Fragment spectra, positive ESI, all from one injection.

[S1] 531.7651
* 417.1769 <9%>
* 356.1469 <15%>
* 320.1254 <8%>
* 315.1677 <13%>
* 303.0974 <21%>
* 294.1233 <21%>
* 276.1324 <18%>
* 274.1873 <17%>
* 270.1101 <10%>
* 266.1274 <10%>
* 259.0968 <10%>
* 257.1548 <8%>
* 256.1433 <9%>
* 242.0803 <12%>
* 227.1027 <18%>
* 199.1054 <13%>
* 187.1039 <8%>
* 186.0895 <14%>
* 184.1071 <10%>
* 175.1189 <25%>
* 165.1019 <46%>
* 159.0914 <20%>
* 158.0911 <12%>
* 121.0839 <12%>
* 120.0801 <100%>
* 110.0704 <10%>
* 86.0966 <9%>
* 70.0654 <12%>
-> Small ions: 159.0914 C10H11N2+, 158.0911 C6H12N3O2+, 110.0704 C5H8N3+, 86.0966 C5H12N+, 70.0654 C4H8N+. Often a marker: 159.0914 (tryptophan immonium); isomers are possible. No confident formula. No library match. Observed at 2.7 min.

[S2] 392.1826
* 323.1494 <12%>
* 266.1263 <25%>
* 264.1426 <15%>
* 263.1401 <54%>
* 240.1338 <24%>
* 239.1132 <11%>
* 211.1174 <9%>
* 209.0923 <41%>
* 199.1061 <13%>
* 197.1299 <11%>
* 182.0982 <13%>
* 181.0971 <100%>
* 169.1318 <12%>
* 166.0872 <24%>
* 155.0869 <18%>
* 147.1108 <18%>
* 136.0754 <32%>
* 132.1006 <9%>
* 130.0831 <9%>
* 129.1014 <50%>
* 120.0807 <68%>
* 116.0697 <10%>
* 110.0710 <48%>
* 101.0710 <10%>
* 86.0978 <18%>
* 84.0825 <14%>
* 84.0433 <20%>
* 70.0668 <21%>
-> C19H26N3O6+; most likely C19H25N3O6 as [M+H]+. No structure assigned. Observed at 2.7 min.
Annotated peaks: 84.0433: C4H6NO+; 101.0710: C4H9N2O+; 110.0710: C5H8N3+; 116.0697: C5H10NO2+; 129.1014: C6H13N2O+; 132.1006: C6H14NO2+; 136.0754: C8H10NO+; 181.0971: C9H13N2O2+; 199.1061: C9H15N2O3+; 209.0923: C10H13N2O3+; 211.1174: C8H19O6+; 239.1132: C12H17NO4+•; 240.1338: C11H18N3O3+; 263.1401: C17H17N3+•; 266.1263: C13H18N2O4+•; 323.1494: C17H23O6+ (C2H3N3 lost)

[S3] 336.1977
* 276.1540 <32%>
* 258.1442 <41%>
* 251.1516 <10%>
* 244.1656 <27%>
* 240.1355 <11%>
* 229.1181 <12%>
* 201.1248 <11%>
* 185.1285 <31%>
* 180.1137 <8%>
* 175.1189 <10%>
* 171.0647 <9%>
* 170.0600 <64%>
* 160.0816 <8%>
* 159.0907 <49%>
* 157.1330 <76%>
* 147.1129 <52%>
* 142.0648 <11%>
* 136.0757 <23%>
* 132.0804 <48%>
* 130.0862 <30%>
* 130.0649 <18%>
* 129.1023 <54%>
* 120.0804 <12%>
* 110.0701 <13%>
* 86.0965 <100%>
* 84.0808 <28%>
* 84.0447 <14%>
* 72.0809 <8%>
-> Small ions: 136.0757 C8H10NO+, 132.0804 C9H10N+, 130.0862 C6H12NO2+, 130.0649 C9H8N+, 129.1023 C6H13N2O+, 110.0701 C5H8N3+, 86.0965 C5H12N+, 84.0808 C5H10N+, 84.0447 C4H6NO+, 72.0809 C4H10N+. Often a marker: 136.0757 (tyrosine immonium), 130.0649 (indole methylene), 86.0965 (leucine or isoleucine immonium); isomers are possible. No confident formula. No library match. Observed at 2.7 min.

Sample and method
Source: Mus musculus
Acquired on: impact
Method: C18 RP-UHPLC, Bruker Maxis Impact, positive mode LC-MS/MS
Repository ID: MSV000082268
